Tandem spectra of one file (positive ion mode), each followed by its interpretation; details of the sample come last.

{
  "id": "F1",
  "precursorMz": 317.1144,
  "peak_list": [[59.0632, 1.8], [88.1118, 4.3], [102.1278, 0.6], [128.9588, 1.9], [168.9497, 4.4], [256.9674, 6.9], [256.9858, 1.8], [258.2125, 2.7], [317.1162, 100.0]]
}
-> Low-mass fragments fit 102.1278 C6H16N+, 88.1118 C5H14N+. Retention time: 11.2 min.

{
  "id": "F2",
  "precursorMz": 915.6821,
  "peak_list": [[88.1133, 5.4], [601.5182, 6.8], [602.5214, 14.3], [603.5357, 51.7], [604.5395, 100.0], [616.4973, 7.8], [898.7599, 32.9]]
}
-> Best ion formula, uncertain: C57H96KO6+. Retention time: 9.9 min.
Peak assignments: 601.5182 = C39H69O4+ | 602.5214 = C41H71K+• | 603.5357 = C39H71O4+ | 604.5395 = C39H72O4+•

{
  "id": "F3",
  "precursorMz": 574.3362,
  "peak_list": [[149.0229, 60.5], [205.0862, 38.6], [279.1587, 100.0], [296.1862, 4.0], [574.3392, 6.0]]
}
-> Formula candidates: C25H53NO11P+ (96% of fragment height); C30H49NNaO8+ (100% of fragment height); C32H48NO8+ (96% of fragment height). Retention time: 9.8 min.

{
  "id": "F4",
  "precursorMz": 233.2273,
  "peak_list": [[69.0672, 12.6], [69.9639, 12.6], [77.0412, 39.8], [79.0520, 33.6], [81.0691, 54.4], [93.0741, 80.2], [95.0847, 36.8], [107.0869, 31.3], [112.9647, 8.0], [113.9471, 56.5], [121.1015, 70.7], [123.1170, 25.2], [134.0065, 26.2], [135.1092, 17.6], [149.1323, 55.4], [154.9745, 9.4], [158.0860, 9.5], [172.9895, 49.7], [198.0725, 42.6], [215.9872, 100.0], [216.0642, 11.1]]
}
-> Low-mass fragments fit 149.1323 C11H17+, 123.1170 C9H15+, 121.1015 C9H13+, 95.0847 C7H11+, 81.0691 C6H9+. Retention time: 10.7 min.

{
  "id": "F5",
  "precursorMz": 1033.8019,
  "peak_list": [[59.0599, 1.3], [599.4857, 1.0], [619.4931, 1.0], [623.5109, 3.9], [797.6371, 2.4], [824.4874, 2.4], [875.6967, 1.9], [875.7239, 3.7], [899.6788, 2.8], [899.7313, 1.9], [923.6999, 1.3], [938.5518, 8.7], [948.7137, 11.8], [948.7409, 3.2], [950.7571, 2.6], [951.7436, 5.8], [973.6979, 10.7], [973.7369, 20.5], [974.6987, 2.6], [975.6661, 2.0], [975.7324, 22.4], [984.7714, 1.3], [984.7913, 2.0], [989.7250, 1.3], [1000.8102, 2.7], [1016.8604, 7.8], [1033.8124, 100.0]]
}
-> Best ion formula, uncertain: C67H105N2O6+. Another ion of the same compound would help confirm this. Retention time: 9.8 min.
Peak assignments: 59.0599 = C2H7N2+ | 599.4857 = C42H63O2+ | 619.4931 = C38H67O6+ | 623.5109 = C37H69NO6+• | 875.6967 = C60H91O4+ (loss of C7H14N2O2) | 899.6788 = C61H89NO4+• | 899.7313 = C63H95O3+ (loss of C4H10N2O3) | 948.7137 = C62H94NO6+ (loss of C5H11N) | 948.7409 = C63H98NO5+ (loss of C4H7NO) | 950.7571 = C63H100NO5+ (loss of C4H5NO) | 951.7436 = C63H99O6+ (loss of C4H6N2) | 973.7369 = C64H97N2O5+ (loss of C3H8O) | 975.7324 = C64H97NO6+•

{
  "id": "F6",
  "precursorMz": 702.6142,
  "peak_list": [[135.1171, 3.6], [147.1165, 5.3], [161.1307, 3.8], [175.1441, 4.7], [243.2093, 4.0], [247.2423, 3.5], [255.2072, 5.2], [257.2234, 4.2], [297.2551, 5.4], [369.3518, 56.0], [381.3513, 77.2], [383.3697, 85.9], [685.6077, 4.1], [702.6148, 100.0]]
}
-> Tentatively SE 28:1/20:5, CCC=CCC=CCC=CCC=CCC=CCCCC(=O)OC1CCC2(C)C(=CCC3C2CCC2(C)C(C(C)CCC(C)C(C)C)CCC32)C1 or a related isomer (C48H76O2, [M+NH4]+). Retention time: 10.5 min.
Peak assignments: 135.1171 = C10H15+ | 147.1165 = C11H15+ | 247.2423 = C18H31+ | 369.3518 = C27H45+ | 381.3513 = C28H45+ | 383.3697 = C28H47+ | 702.6148 = precursor
Structure candidates for C48H76O2 [M+NH4]+, most likely first: SE 28:1/20:5, CCC=CCC=CCC=CCC=CCC=CCCCC(=O)OC1CCC2(C)C(=CCC3C2CCC2(C)C(C(C)CCC(C)C(C)C)CCC32)C1: 55% | none of these: 45%

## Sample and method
Organism or sample type: Homo sapiens
Clinical group: Pre-diabetic
Neuropathy: no neuropathy
Material: plasma
Method: reversed-phase LC-MS QTOF positive mode
Dataset: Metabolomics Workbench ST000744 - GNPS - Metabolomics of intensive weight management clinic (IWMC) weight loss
